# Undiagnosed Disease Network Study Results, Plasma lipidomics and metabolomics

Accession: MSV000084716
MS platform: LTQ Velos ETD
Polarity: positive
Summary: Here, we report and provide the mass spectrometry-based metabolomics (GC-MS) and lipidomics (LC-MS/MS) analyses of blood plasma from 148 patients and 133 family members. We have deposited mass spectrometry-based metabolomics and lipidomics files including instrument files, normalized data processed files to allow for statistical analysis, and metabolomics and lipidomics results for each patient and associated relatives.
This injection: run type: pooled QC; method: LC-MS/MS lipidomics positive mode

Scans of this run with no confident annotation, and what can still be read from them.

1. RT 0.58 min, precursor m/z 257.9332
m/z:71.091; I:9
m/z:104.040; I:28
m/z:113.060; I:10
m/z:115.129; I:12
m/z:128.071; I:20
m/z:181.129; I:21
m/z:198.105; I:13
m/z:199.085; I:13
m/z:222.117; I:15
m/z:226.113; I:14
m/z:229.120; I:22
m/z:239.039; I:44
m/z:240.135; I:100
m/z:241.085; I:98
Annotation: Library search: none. Formula: undetermined.

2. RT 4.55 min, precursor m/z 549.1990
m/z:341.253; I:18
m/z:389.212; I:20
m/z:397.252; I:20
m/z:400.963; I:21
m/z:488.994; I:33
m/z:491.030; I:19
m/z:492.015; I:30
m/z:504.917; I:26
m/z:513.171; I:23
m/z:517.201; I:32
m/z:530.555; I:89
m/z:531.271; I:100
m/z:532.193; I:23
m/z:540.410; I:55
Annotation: Tentative composition C22H40NaO10P2+. This ion alone may not settle the call.

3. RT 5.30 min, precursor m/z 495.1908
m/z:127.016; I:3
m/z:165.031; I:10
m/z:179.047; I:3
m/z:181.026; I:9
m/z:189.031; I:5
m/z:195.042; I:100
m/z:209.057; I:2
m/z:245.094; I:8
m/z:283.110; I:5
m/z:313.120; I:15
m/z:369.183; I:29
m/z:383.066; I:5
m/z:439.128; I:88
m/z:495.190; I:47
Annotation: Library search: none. Ranked ion formulas (unconfirmed): C21H37O9P2+ (score 0.83, explains 100%). Top candidate: [M+H]+ of C21H36O9P2. If C21H37O9P2+: assigned ions: 439.128 C17H29O9P2+, 383.066 C13H21O9P2+, 369.183 C19H30O5P+, 313.120 C15H22O5P+, 283.110 C14H20O4P+, 245.094 C11H18O4P+, 195.042 C6H12O5P+, 189.031 C7H10O4P+, 181.026 C5H10O5P+, 165.031 C5H10O4P+. Mass differences fit C4H8 to 439.128.

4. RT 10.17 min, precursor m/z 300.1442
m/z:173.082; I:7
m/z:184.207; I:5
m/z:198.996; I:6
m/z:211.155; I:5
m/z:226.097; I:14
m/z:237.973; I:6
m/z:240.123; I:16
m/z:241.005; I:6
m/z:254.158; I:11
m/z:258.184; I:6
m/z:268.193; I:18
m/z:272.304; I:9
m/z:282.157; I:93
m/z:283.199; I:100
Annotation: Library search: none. Formula: undetermined. Mass differences fit C2H4O2 to 240.123. Low-mass fragments fit 173.082 C9H9N4+.

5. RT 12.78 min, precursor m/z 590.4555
m/z:104.107; I:100; assignment:C5H14NO+
m/z:125.000; I:4
m/z:133.086; I:6
m/z:184.074; I:23; assignment:C5H15NO4P+
m/z:247.206; I:3
m/z:291.232; I:4; assignment:C19H31O2+
m/z:590.455; I:58; assignment:C32H65NO6P+ (precursor)
Annotation: A weak lead: LPC O-24:2, C32H64NO6P, [M+H]+.
